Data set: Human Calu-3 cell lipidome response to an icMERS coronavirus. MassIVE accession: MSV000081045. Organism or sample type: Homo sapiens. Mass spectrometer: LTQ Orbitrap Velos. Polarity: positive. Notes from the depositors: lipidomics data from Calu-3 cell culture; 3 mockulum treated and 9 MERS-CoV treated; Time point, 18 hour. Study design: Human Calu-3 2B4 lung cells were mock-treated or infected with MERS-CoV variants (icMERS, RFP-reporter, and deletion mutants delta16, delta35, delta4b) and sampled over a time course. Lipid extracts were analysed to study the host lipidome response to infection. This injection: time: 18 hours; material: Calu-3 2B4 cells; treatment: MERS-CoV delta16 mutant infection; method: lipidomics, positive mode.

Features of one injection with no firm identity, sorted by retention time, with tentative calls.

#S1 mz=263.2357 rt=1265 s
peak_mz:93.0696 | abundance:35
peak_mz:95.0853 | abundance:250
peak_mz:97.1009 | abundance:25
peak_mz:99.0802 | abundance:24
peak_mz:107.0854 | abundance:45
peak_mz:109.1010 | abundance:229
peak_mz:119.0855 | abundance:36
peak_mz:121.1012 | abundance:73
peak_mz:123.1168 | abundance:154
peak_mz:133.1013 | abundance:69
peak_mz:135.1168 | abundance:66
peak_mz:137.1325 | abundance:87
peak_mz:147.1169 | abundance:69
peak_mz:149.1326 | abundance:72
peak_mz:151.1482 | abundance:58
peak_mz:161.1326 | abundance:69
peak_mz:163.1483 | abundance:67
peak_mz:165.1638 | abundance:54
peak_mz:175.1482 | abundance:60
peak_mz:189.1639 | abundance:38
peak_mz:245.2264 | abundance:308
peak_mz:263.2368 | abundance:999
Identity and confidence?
The ion is C18H31O+. Likely class: Fatty Acyls. Estimated probability 1.00.
Fragment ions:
- 93.0696: C7H9+
- 95.0853: C7H11+
- 97.1009: C7H13+
- 99.0802: C6H11O+
- 107.0854: C8H11+
- 109.1010: C8H13+
- 119.0855: C9H11+
- 121.1012: C9H13+
- 123.1168: C9H15+
- 133.1013: C10H13+
- 135.1168: C10H15+
- 137.1325: C10H17+
- 147.1169: C11H15+
- 149.1326: C11H17+
- 151.1482: C11H19+
- 161.1326: C12H17+
- 163.1483: C12H19+
- 165.1638: C12H21+ (loss of C6H10O)
- 175.1482: C13H19+ (loss of C5H12O)
- 189.1639: C14H21+ (loss of C4H10O)
- 245.2264: C18H29+ (loss of H2O)
- 263.2368: precursor

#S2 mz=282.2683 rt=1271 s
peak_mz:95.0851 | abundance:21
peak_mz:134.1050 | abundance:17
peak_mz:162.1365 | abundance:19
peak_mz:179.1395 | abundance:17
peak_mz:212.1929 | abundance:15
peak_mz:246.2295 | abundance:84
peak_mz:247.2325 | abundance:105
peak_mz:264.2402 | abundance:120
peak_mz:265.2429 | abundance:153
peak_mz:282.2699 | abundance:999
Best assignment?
Precursor loses NH3 to 265.2429, H2O + NH3 to 247.2325.

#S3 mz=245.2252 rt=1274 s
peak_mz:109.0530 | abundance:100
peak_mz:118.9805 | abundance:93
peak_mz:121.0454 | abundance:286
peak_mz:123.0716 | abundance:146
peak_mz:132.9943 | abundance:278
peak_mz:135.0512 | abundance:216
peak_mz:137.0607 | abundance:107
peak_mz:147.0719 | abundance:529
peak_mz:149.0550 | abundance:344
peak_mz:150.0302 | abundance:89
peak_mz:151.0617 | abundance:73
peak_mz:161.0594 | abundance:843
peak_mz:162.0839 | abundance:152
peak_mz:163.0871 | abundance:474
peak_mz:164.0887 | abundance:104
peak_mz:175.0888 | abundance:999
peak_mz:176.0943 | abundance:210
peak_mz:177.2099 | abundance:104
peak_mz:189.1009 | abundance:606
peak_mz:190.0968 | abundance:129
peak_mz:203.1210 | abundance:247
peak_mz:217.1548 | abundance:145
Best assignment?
Tentative composition C18H29+. This ion alone may not settle the call. Some main peaks are unassigned, so the spectrum may be mixed.

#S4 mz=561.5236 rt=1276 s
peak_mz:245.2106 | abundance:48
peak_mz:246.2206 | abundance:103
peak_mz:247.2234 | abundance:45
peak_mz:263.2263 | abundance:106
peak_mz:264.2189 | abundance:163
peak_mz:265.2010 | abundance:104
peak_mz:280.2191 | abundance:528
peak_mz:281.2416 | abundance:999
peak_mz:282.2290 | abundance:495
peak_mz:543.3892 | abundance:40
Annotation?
Tentative composition C36H67N2O2+. The selected precursor is its M+2 isotope peak. Estimated probability 0.74.

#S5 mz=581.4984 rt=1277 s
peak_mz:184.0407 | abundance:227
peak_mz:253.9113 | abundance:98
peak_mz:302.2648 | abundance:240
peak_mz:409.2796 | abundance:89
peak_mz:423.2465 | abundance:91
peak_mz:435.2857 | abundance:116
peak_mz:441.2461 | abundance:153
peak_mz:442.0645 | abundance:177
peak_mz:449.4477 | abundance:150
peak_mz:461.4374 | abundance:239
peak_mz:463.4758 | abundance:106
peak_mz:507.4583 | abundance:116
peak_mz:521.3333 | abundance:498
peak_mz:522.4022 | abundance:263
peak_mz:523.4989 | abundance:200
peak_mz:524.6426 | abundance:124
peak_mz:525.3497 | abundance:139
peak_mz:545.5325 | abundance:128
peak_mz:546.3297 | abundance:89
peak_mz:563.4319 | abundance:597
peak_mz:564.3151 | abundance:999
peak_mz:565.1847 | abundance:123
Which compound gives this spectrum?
Tentative composition C36H66N2NaO2+. This ion alone may not settle the call.

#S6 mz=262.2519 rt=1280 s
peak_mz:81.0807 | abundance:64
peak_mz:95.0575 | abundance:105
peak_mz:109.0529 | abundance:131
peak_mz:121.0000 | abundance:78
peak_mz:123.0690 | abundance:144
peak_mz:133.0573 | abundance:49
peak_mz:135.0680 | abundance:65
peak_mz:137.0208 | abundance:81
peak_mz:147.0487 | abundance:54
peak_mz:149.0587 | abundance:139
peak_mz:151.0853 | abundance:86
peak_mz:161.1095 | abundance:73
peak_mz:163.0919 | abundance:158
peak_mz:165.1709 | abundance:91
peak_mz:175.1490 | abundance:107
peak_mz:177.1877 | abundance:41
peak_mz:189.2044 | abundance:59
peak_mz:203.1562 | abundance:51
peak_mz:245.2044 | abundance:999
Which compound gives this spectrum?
Tentative composition C18H32N+. This ion alone may not settle the call. Some main peaks are unassigned, so the spectrum may be mixed.

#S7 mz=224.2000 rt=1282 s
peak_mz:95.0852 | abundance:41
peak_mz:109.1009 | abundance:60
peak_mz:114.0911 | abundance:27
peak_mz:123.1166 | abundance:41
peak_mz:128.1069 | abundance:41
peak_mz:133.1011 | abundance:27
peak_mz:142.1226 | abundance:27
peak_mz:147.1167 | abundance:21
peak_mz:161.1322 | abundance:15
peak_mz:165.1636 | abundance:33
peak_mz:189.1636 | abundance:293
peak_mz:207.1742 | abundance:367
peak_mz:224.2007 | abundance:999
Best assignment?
A weak lead: FA 14:2 amide, C14H25NO, [M+H]+. Estimated probability 0.75.
Fragment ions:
- 95.0852: C7H11+
- 109.1009: C8H13+
- 114.0911: C6H12NO+
- 123.1166: C9H15+
- 128.1069: C7H14NO+ (loss of C7H12)
- 142.1226: C8H16NO+ (loss of C6H10)
- 147.1167: C11H15+ (loss of C3H11NO)
- 161.1322: C12H17+ (loss of C2H9NO)
- 165.1636: C12H21+ (loss of C2H5NO)
- 189.1636: C14H21+ (loss of H2O + NH3)
- 207.1742: C14H23O+ (loss of NH3)
- 224.2007: precursor

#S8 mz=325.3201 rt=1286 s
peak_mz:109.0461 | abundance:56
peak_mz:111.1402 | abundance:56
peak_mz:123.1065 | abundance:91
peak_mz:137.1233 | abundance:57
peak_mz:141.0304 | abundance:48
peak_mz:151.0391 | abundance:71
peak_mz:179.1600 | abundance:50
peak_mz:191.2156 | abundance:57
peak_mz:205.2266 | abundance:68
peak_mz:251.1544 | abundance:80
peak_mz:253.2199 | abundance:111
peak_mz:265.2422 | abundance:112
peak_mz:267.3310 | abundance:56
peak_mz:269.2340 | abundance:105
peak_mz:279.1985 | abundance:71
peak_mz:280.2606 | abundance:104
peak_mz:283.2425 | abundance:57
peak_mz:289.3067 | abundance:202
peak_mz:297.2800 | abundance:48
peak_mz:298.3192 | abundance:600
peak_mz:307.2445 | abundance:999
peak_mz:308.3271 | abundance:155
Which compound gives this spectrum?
Tentative composition C20H41N2O+. This scan alone may not settle the call. Some main peaks are unassigned, so the spectrum may be mixed.

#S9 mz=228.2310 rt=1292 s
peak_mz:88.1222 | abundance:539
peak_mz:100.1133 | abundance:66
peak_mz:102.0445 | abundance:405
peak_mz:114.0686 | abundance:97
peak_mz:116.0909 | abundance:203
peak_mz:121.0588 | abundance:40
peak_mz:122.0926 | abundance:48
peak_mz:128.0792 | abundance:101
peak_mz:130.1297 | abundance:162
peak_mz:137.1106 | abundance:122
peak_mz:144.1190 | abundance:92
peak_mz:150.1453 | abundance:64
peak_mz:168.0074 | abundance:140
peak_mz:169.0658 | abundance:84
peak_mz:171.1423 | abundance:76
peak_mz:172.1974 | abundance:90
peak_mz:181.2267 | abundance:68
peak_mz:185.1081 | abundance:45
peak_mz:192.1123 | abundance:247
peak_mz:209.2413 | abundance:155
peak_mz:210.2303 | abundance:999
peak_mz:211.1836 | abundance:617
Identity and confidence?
Tentative composition C14H30NO+. Some main peaks are unassigned, so the spectrum may be mixed.

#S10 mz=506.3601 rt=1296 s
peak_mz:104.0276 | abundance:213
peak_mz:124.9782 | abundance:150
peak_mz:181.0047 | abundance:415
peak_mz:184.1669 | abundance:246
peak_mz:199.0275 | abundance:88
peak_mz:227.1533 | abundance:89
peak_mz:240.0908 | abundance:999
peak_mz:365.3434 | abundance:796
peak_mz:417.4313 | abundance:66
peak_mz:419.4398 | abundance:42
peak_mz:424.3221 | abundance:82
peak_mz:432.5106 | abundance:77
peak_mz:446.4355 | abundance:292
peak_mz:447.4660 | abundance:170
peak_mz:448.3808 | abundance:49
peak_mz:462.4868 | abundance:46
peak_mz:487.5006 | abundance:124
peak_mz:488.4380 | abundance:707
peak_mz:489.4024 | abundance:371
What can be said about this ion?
The ion is C26H53NO6P+. This scan alone may not settle the call.

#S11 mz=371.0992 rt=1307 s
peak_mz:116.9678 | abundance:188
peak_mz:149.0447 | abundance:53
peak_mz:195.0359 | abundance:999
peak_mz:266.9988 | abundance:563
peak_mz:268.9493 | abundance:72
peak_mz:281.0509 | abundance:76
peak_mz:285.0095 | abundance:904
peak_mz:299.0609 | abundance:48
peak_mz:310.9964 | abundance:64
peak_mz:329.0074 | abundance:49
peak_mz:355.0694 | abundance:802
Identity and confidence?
Likely siloxane background ion. Estimated probability 0.95.

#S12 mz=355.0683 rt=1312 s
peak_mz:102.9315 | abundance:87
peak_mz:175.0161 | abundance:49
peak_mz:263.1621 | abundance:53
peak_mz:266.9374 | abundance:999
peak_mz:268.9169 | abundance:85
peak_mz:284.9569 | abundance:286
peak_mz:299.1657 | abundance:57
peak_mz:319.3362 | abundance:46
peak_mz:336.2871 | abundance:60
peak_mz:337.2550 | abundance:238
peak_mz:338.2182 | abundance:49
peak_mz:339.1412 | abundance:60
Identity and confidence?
Likely inorganic or metal-containing ion. Estimated probability 0.80.

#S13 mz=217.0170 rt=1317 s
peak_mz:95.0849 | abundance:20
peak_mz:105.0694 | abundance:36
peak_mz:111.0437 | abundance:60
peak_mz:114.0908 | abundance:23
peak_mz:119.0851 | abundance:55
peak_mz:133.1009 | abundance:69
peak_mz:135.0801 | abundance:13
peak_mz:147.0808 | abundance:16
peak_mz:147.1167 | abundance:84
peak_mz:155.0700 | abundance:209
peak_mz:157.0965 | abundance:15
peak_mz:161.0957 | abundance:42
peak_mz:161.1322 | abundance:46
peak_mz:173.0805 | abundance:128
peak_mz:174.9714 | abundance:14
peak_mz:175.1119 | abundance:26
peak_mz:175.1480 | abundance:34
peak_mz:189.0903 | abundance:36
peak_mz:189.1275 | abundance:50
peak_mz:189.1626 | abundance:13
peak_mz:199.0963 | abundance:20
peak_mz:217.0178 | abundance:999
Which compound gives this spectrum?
No confident match or formula.

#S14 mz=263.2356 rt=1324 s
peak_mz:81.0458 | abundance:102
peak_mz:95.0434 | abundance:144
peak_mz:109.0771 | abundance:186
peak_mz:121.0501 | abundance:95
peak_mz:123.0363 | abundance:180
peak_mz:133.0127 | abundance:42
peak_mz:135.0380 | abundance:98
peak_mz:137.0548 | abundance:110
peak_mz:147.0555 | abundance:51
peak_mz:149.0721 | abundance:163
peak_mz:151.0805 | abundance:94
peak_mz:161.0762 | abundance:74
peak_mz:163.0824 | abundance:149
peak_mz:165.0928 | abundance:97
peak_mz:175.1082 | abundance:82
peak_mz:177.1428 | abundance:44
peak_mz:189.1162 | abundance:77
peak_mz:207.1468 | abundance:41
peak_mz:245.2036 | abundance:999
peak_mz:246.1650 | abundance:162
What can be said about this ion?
The ion is C18H31O+. This scan alone may not settle the call. Some main peaks are unassigned, so the spectrum may be mixed.

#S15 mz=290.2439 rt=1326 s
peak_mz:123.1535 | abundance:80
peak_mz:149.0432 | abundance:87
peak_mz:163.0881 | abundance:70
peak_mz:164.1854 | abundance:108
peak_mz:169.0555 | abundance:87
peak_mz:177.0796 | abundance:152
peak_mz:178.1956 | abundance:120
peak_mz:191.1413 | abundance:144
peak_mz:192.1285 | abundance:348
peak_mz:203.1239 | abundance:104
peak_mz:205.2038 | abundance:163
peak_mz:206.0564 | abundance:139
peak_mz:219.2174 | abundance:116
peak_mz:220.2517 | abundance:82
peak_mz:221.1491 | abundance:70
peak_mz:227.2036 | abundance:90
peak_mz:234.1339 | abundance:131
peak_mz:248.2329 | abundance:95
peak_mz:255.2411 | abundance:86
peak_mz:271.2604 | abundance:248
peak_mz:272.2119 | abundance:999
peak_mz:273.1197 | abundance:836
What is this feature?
Tentative composition C17H33NNaO+. This ion alone may not settle the call. Some main peaks are unassigned, so the spectrum may be mixed.

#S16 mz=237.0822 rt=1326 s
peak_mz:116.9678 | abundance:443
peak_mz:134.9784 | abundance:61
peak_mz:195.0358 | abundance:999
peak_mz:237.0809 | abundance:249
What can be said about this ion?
Likely calcium adduct ion: CaC8H21O3S+. Estimated probability 0.93.

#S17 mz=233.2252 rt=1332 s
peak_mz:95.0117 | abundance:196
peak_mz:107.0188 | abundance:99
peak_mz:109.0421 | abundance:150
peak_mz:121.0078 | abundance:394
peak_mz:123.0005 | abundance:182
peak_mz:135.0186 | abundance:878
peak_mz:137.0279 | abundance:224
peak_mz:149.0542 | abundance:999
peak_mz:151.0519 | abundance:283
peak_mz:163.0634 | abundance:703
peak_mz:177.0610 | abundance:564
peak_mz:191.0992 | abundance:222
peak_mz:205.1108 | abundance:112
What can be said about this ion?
The ion is C17H29+. This scan alone may not settle the call. Some main peaks are unassigned, so the spectrum may be mixed.

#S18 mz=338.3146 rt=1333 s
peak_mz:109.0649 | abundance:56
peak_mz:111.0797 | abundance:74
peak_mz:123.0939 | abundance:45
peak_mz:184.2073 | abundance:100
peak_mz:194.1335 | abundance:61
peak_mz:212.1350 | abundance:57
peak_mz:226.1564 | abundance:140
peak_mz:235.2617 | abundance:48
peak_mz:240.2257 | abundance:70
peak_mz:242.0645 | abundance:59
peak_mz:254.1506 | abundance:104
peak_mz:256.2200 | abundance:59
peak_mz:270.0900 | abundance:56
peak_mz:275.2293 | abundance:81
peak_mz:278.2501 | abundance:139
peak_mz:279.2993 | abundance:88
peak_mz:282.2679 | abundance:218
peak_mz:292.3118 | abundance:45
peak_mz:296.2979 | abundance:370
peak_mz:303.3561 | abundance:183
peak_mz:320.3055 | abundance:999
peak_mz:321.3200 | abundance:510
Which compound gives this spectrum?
Precursor loses H2O to 320.3055. By mass alone: 109.0649 C7H9O+.

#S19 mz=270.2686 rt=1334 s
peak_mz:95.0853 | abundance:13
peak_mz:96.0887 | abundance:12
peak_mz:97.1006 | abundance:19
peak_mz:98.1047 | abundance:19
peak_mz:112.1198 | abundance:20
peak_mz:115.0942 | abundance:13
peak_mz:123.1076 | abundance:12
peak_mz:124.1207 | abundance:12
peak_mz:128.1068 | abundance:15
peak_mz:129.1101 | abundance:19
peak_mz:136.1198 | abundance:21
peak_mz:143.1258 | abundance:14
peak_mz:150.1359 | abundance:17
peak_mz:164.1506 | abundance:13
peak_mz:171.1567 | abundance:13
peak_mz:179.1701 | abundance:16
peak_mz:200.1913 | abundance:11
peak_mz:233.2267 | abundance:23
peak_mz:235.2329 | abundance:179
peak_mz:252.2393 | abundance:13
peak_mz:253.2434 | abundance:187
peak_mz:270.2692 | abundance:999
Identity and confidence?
Precursor loses NH3 to 253.2434, H2O + NH3 to 235.2329.

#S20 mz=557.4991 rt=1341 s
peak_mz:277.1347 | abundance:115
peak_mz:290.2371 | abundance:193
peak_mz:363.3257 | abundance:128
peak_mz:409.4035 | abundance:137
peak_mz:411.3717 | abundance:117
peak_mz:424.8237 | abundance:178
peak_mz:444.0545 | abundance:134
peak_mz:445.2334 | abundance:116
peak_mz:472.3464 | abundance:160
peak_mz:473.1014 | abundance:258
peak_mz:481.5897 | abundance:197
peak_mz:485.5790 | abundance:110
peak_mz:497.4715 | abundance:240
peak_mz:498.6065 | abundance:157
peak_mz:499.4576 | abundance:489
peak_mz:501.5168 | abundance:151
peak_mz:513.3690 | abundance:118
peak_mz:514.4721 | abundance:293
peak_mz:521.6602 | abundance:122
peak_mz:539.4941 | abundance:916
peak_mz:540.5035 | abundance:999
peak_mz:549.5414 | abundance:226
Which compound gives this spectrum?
Tentative composition C34H66N2NaO2+. This ion alone may not settle the call.

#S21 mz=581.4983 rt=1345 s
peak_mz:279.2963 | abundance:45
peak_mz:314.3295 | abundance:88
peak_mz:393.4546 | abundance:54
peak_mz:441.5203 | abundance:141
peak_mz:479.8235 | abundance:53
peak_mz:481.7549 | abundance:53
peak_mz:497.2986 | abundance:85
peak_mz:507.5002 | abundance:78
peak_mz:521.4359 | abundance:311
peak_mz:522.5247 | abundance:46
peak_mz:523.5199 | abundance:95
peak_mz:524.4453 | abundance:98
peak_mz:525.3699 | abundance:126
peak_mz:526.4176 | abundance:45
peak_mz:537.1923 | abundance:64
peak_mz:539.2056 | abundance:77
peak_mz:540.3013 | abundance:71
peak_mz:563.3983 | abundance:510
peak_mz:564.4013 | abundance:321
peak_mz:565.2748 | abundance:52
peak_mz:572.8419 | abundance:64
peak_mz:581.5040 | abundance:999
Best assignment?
Tentative composition C36H66N2NaO2+. This ion alone may not settle the call.

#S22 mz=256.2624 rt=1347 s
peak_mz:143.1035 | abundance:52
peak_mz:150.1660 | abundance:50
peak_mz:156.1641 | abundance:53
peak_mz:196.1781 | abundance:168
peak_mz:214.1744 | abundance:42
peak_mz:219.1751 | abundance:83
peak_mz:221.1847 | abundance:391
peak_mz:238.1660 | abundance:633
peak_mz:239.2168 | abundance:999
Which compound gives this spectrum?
Tentative composition C16H34NO+. Some main peaks are unassigned, so the spectrum may be mixed.
